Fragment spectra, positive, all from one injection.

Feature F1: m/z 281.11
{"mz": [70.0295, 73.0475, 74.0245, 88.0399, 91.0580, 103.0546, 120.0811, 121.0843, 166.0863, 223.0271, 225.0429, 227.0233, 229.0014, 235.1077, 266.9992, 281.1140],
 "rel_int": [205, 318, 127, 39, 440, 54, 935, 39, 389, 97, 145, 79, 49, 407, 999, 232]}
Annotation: Likely aluminium adduct ion: AlC15H19O2Na+. Eluted at 74 s.

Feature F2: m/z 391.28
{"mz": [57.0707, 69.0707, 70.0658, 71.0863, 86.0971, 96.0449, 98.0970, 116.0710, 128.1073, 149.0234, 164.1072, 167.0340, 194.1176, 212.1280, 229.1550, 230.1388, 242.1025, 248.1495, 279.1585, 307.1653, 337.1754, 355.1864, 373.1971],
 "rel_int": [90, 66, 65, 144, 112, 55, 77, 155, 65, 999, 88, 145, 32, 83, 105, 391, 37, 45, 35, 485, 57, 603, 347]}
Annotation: By mass alone: 164.1072 C10H14NO+, 128.1073 C7H14NO+, 116.0710 C5H10NO2+, 98.0970 C6H12N+, 96.0449 C5H6NO+. Eluted at 92 s.

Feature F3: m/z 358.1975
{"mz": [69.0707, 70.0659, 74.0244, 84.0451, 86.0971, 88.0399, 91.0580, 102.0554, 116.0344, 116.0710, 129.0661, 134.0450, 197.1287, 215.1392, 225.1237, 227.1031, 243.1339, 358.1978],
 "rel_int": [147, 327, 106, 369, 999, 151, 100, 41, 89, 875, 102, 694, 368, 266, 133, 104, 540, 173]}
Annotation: By mass alone: 129.0661 C5H9N2O2+, 116.0710 C5H10NO2+, 116.0344 C4H6NO3+. Eluted at 93 s.

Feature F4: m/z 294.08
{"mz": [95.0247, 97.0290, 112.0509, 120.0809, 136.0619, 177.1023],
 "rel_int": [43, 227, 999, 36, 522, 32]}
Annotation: By mass alone: 136.0619 C5H6N5+, 112.0509 C4H6N3O+, 97.0290 C5H5O2+. Often a marker: 136.0619 (protonated adenine); isomers are possible. Eluted at 80 s.

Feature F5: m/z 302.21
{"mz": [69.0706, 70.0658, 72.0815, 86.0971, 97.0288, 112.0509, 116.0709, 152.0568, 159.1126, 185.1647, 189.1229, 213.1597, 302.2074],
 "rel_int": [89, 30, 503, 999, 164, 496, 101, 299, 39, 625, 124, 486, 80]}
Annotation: By mass alone: 116.0709 C5H10NO2+, 97.0288 C5H5O2+. Eluted at 78 s.

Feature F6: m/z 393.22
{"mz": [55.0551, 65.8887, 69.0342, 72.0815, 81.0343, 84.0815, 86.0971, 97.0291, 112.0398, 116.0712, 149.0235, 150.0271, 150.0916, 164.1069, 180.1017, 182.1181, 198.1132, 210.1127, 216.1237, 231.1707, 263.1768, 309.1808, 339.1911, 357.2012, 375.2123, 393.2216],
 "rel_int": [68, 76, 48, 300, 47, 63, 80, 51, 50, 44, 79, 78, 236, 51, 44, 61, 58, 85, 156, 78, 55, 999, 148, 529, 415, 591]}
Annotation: By mass alone: 164.1069 C10H14NO+, 150.0916 C9H12NO+, 112.0398 C5H6NO2+. Eluted at 95 s.

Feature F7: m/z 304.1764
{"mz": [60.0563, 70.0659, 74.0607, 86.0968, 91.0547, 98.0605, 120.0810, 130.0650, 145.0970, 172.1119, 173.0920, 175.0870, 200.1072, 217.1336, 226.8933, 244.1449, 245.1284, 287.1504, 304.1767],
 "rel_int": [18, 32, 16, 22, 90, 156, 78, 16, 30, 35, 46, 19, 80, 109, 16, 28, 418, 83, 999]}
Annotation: By mass alone: 172.1119 C12H14N+, 145.0970 C6H13N2O2+, 98.0605 C5H8NO+, 91.0547 C7H7+, 86.0968 C5H12N+. Often a marker: 91.0547 (benzyl or tropylium); isomers are possible. Eluted at 81 s.

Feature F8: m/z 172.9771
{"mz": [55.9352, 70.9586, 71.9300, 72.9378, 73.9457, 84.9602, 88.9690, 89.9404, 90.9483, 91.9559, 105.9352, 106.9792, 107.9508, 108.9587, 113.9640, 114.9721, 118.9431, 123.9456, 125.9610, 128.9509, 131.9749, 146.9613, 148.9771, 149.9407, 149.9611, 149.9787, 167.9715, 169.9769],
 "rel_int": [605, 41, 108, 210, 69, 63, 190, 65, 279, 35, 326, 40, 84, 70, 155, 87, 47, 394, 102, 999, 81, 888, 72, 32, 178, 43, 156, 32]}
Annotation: Likely inorganic or metal-containing ion. Eluted at 82 s.

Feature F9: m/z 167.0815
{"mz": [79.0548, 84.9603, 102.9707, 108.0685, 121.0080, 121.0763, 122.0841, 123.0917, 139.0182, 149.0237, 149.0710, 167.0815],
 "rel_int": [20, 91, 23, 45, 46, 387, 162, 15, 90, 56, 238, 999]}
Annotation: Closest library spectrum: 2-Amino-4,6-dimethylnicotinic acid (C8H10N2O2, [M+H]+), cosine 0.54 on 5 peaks; too weak to name it. By mass alone: 121.0763 C7H9N2+, 79.0548 C6H7+. Eluted at 89 s.

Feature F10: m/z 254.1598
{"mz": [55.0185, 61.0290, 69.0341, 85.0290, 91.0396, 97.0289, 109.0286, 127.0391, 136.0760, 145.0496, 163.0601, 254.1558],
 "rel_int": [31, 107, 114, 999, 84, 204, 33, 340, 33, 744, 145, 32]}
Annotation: By mass alone: 91.0396 C3H7O3+. Eluted at 84 s.

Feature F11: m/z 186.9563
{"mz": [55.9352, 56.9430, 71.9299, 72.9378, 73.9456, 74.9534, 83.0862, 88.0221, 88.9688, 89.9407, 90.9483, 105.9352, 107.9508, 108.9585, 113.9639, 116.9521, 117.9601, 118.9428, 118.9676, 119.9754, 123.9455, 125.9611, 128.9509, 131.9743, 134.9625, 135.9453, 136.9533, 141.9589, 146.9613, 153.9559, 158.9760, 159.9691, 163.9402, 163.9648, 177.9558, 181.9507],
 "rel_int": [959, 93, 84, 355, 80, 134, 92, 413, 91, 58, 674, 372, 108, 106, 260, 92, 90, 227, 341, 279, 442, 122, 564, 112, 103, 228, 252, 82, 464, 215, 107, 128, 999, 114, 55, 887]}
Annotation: Likely inorganic or metal-containing ion. Eluted at 86 s.

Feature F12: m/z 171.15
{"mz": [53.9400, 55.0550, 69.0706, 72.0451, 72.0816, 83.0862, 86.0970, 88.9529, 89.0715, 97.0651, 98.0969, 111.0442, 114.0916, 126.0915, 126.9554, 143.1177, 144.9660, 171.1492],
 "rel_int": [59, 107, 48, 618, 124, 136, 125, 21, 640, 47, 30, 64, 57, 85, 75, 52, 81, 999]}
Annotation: By mass alone: 143.1177 C7H15N2O+, 126.0915 C7H12NO+, 114.0916 C6H12NO+, 97.0651 C6H9O+, 89.0715 C3H9N2O+, 86.0970 C5H12N+, 83.0862 C6H11+. Often a marker: 86.0970 (leucine or isoleucine immonium); isomers are possible. Eluted at 81 s.

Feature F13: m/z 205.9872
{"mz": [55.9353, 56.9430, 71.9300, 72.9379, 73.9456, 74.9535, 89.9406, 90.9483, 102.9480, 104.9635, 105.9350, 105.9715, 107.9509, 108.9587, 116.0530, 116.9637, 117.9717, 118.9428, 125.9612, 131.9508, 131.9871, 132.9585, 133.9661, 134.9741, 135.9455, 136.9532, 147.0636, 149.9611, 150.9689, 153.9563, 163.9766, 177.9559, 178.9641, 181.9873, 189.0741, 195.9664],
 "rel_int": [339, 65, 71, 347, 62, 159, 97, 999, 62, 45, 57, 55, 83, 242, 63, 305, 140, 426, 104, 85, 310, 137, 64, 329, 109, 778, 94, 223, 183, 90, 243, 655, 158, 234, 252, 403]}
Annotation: Likely inorganic or metal-containing ion. Eluted at 78 s.

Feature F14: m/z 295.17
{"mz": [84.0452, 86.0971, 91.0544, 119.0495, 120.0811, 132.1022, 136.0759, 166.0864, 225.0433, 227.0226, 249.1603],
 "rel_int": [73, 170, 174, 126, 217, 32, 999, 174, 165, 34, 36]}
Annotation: By mass alone: 120.0811 C8H10N+, 91.0544 C7H7+. Often a marker: 120.0811 (phenylalanine immonium), 91.0544 (benzyl or tropylium); isomers are possible. Eluted at 93 s.

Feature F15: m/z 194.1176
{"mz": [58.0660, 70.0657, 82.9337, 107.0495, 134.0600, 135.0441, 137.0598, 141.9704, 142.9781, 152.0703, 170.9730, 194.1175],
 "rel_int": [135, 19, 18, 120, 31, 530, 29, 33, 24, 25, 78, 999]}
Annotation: By mass alone: 134.0600 C8H8NO+, 107.0495 C7H7O+. Eluted at 86 s.

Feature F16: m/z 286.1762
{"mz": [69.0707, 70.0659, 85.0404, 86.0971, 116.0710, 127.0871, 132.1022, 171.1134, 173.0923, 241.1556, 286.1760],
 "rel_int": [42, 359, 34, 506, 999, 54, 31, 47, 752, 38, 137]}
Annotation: By mass alone: 173.0923 C7H13N2O3+, 127.0871 C6H11N2O+, 116.0710 C5H10NO2+. Eluted at 93 s.

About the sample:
Species: Botrytis cinerea
Acquired on: Q Exactive Plus
Preparation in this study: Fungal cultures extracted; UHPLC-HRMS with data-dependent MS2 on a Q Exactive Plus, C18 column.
Method: UHPLC-HRMS ddMS2 C18 Q Exactive Plus
Study: environmental fungi dataset 01
